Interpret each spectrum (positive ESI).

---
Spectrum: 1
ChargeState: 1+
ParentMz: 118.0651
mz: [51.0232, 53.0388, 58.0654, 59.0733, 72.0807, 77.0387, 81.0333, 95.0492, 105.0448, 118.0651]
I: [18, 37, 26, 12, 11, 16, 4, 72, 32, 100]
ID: Composition C8H8N+; not identified further. Observed at 6.7 min. Collision energy 57.

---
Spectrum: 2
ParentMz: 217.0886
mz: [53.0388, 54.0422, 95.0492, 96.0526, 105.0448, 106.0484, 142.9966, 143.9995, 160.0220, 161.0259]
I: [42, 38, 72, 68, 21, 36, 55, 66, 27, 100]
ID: Reads as magnesium adduct ion (MgC4H16N3O4Na+). Observed at 6.7 min. Collision energy 57.

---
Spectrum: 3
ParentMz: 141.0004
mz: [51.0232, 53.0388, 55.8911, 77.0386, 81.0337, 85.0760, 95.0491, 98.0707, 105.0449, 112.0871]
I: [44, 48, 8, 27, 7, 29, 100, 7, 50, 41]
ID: Composition C6H5O2S+; not identified further. Some main peaks are unassigned, so the spectrum may be mixed. Observed at 6.7 min. Collision energy 57.

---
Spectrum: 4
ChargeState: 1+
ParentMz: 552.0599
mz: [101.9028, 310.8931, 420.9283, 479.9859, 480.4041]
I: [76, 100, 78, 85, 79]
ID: Reads as inorganic or metal-containing ion. Observed at 6.7 min. Collision energy 57.

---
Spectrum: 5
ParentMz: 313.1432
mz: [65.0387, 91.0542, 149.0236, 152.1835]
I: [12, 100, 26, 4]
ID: Likely Benzyl butyl phthalate, CCCCOC(=O)c1ccccc1C(=O)OCc1ccccc1 or a close isomer (C19H20O4, [M+H]+). Class: Benzene and substituted derivatives. Observed at 6.7 min. Collision energy 57.
Peaks:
- 65.0387 = C5H5+
- 91.0542 = C7H7+
- 149.0236 = C8H5O3+
Structure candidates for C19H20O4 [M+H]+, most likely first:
- 0.84 Benzyl butyl phthalate, CCCCOC(=O)c1ccccc1C(=O)OCc1ccccc1
- 0.16 not listed

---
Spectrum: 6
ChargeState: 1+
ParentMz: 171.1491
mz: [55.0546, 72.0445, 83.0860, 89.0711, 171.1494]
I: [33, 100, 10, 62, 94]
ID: Ion C9H19N2O+, likely [M+H]+ of C9H18N2O; structure open. Observed at 6.7 min. Collision energy 57.
Peaks:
- 55.0546 = C4H7+
- 72.0445 = C3H6NO+
- 83.0860 = C6H11+
- 89.0711 = C3H9N2O+
- 171.1494 = C9H19N2O+ precursor
Structure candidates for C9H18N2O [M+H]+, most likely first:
- 0.28 3-Cyclohexyl-1,1-dimethylurea, CN(C)C(=O)NC1CCCCC1
- 0.72 not listed

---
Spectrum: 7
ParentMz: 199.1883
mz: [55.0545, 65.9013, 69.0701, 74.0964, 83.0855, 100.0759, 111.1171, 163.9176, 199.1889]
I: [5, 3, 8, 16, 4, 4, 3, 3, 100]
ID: By mass alone: 74.0964 C4H12N+. Observed at 6.7 min. Collision energy 57.

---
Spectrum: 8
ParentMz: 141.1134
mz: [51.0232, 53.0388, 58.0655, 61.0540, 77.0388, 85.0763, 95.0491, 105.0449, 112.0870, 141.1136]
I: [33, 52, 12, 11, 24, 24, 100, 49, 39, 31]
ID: Composition C6H13N4+; not identified further. The spectrum may be mixed. Observed at 6.7 min. Collision energy 57.

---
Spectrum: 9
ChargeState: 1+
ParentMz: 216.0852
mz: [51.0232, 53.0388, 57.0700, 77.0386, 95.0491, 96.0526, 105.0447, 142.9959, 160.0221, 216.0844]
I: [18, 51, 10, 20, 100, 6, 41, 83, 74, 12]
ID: Mass differences fit C4H8 to 160.0221. By mass alone: 105.0447 C6H5N2+, 95.0491 C6H7O+, 77.0386 C6H5+, 57.0700 C4H9+, 53.0388 C4H5+, 51.0232 C4H3+. Observed at 6.7 min. Collision energy 57.

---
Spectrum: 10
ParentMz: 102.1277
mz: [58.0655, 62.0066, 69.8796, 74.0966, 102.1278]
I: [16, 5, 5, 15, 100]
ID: Ion C6H16N+, likely [M+H]+ of C6H15N; structure open. Class: Organonitrogen compounds. Observed at 6.7 min. Collision energy 57.
Peaks:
- 58.0655 = C3H8N+
- 74.0966 = C4H12N+
- 102.1278 = C6H16N+ precursor
Structure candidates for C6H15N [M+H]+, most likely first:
- 0.39 Triethylamine, CCN(CC)CC
- 0.18 hexylamine, CCCCCCN
- 0.04 1,3-Dimethylbutylamine, CC(C)CC(C)N
- 0.39 not listed

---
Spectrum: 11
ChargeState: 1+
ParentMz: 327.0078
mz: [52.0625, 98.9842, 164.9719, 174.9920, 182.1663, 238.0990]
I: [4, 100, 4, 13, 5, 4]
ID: Tentative composition C9H19Cl3O4P+. Class: Organic phosphoric acids and derivatives. Observed at 6.7 min. Collision energy 57.
Structure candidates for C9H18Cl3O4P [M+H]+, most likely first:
- 0.30 Tris(1-chloro-2-propyl)phosphate, CC(CCl)OP(=O)(OC(C)CCl)OC(C)CCl
- 0.04 Tris(2-chloropropyl) phosphate, CC(Cl)COP(=O)(OCC(C)Cl)OCC(C)Cl
- 0.66 not listed

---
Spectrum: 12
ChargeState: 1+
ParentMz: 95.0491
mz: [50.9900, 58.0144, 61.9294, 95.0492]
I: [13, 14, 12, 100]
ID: Composition C6H7O+; not identified further. This scan alone may not settle the call. Observed at 6.7 min. Collision energy 57.

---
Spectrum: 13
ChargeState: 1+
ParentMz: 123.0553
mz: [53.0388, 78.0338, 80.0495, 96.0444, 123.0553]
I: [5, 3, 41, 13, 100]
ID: Likely Nicotinamide, NC(=O)c1cccnc1 (C6H6N2O, [M+H]+). Class: Pyridines and derivatives. Observed at 6.7 min. Collision energy 57.
Peaks:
- 53.0388 = C4H5+
- 78.0338 = C5H4N+
- 80.0495 = C5H6N+
- 96.0444 = C5H6NO+
- 123.0553 = C6H7N2O+ precursor
Structure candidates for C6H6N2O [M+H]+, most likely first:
- 0.88 Nicotinamide, NC(=O)c1cccnc1
- 0.12 not listed

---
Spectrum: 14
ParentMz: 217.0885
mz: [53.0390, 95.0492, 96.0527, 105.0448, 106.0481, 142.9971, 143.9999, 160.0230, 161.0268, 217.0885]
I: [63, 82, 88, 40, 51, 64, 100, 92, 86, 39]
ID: Reads as magnesium adduct ion (MgC4H16N3O4Na+). Observed at 6.7 min. Collision energy 57.

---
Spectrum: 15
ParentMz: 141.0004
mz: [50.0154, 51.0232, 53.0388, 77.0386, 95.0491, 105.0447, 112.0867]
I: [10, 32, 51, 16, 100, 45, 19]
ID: Composition C6H5O2S+; not identified further. Some main peaks are unassigned, so the spectrum may be mixed. Observed at 6.7 min. Collision energy 57.

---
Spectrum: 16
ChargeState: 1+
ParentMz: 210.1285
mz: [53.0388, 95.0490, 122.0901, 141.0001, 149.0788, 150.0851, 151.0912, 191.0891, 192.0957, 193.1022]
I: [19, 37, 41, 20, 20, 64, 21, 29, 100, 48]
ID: Mass differences fit NH3 to 193.1022. By mass alone: 53.0388 C4H5+. Observed at 6.7 min. Collision energy 57.

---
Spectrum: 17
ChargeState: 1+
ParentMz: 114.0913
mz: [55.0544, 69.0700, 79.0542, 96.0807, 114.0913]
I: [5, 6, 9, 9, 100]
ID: Likely Caprolactam, OC1=NCCCCC1 (C6H11NO, [M+H]+). Observed at 6.8 min. Collision energy 57.
Peaks:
- 55.0544 = C4H7+
- 69.0700 = C5H9+
- 79.0542 = C6H7+
- 96.0807 = C6H10N+
- 114.0913 = C6H12NO+ precursor
Structure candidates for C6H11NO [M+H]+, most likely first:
- 0.71 Caprolactam, OC1=NCCCCC1
- 0.07 Cyclohexanone oxime, ON=C1CCCCC1
- 0.22 not listed

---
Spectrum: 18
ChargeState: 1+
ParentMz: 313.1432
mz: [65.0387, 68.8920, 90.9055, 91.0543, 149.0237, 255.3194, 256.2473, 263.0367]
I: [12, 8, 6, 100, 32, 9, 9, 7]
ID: Likely Benzyl butyl phthalate, CCCCOC(=O)c1ccccc1C(=O)OCc1ccccc1 or a close isomer (C19H20O4, [M+H]+). Class: Benzene and substituted derivatives. Observed at 6.8 min. Collision energy 57.
Peaks:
- 65.0387 = C5H5+
- 91.0543 = C7H7+
- 149.0237 = C8H5O3+
Structure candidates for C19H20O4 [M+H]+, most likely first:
- 0.83 Benzyl butyl phthalate, CCCCOC(=O)c1ccccc1C(=O)OCc1ccccc1
- 0.17 not listed

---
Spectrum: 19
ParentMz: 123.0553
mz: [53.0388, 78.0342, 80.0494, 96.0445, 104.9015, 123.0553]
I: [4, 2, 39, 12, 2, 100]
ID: Likely Nicotinamide, NC(=O)c1cccnc1 (C6H6N2O, [M+H]+). Class: Pyridines and derivatives. Observed at 6.8 min. Collision energy 57.
Peaks:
- 53.0388 = C4H5+
- 78.0342 = C5H4N+
- 80.0494 = C5H6N+
- 96.0445 = C5H6NO+
- 123.0553 = C6H7N2O+ precursor
Structure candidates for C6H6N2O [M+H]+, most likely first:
- 0.88 Nicotinamide, NC(=O)c1cccnc1
- 0.12 not listed

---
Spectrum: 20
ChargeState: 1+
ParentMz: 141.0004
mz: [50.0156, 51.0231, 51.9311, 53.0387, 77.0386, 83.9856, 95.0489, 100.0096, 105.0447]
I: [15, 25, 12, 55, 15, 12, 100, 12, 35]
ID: Composition C6H5O2S+; not identified further. Some main peaks are unassigned, so the spectrum may be mixed. Observed at 6.8 min. Collision energy 57.

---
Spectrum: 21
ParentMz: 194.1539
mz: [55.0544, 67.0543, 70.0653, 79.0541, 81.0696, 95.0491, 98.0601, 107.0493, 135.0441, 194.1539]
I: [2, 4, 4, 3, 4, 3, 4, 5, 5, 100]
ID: Ion C12H20NO+, likely [M+H]+ of C12H19NO; structure open. Observed at 6.8 min. Collision energy 57.
Peaks:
- 55.0544 = C4H7+
- 67.0543 = C5H7+
- 70.0653 = C4H8N+
- 79.0541 = C6H7+
- 81.0696 = C6H9+
- 95.0491 = C6H7O+
- 98.0601 = C5H8NO+
- 107.0493 = C7H7O+
- 194.1539 = C12H20NO+ precursor
Structure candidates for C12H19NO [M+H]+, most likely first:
- 0.16 1-azatricyclo[7.3.1.05,13]tridecan-2-one, O=C1CCC2CCCC3CCCN1C32
- 0.84 not listed

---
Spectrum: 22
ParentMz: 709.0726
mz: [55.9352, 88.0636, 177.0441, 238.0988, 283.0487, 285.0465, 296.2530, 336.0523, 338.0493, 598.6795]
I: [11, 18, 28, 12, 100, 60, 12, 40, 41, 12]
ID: Formula candidates: C29H27O17P2+ 0.32. Observed at 6.8 min. Collision energy 57.

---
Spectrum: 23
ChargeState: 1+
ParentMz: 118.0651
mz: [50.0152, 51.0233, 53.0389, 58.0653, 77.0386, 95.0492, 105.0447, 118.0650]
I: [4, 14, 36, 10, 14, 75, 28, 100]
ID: Tentative composition C8H8N+. Possibly formed in the source. Observed at 6.9 min. Collision energy 57.

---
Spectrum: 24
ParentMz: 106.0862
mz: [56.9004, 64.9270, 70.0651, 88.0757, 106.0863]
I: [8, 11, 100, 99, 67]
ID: Likely Diethanolamine, OCCNCCO (C4H11NO2, [M+H]+). Class: Organonitrogen compounds. Observed at 6.9 min. Collision energy 57.
Peaks:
- 70.0651 = C4H8N+
- 88.0757 = C4H10NO+
- 106.0863 = C4H12NO2+ precursor
Structure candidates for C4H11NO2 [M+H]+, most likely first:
- 0.87 Diethanolamine, OCCNCCO
- 0.13 not listed

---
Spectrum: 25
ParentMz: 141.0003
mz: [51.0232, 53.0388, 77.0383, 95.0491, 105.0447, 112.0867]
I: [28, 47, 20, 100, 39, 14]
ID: Composition C6H5O2S+; not identified further. Some main peaks are unassigned, so the spectrum may be mixed. Observed at 6.9 min. Collision energy 57.

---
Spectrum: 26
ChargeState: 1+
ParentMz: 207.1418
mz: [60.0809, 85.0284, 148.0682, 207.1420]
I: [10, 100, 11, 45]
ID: Mass differences fit C3H9N to 148.0682. Observed at 6.9 min. Collision energy 57.

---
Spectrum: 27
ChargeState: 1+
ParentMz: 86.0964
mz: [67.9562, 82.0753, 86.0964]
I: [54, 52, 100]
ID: Composition C5H12N+; not identified further. Possibly formed in the source. Observed at 6.9 min. Collision energy 57.

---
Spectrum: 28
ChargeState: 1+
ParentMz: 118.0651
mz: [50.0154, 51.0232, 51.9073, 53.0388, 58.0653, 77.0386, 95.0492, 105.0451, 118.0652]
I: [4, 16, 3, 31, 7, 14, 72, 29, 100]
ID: Tentative composition C8H8N+. Observed at 6.9 min. Collision energy 57.

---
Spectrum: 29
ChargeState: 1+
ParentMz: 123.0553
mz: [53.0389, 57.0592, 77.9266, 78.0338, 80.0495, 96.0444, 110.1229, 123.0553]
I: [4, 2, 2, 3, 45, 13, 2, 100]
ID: Likely Nicotinamide, NC(=O)c1cccnc1 (C6H6N2O, [M+H]+). Class: Pyridines and derivatives. Observed at 7.0 min. Collision energy 57.
Peaks:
- 53.0389 = C4H5+
- 78.0338 = C5H4N+
- 80.0495 = C5H6N+
- 96.0444 = C5H6NO+
- 123.0553 = C6H7N2O+ precursor
Structure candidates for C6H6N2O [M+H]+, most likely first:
- 0.88 Nicotinamide, NC(=O)c1cccnc1
- 0.12 not listed

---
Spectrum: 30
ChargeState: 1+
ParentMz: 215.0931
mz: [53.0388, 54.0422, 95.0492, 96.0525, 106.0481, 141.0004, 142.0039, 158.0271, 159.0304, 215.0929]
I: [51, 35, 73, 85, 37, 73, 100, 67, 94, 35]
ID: Mass differences fit C4H8 to 159.0304. By mass alone: 95.0492 C6H7O+, 53.0388 C4H5+. Observed at 7.0 min. Collision energy 57.

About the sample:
Organism or sample type: Homo sapiens
MS platform: Thermo Q Exactive HF hybrid Orbitrap
Sample: material: A549 cells; time: 4 days; treatment: mock infection (DMEM only); strain: A549; genotype: Human
Data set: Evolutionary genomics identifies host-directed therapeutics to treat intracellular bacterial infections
